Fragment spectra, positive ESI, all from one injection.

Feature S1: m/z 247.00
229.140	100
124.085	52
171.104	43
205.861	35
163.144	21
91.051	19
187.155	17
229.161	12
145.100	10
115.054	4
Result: Reads as inorganic or metal-containing ion. This scan alone may not settle the call. RT = 891 s

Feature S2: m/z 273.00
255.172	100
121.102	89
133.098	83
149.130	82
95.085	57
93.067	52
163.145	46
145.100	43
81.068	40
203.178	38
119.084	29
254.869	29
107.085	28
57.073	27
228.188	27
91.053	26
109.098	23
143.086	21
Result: Reads as inorganic or metal-containing ion. This scan alone may not settle the call. RT = 891 s

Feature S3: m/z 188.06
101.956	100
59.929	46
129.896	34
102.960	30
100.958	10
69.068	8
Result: Reads as inorganic or metal-containing ion. RT = 891 s

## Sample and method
Organism: Mus musculus
MS platform: ABI Sciex 5600 TripleTOF
Preparation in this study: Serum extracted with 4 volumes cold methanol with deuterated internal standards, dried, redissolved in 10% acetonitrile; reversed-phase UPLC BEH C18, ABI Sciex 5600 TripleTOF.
Sample: genotype: wild type; treatment: none (chow diet); material: serum; chromatography: Reversed phase; ACQUITY UPLC BEH C18 (100 x 2.1mm,1.7um)
Data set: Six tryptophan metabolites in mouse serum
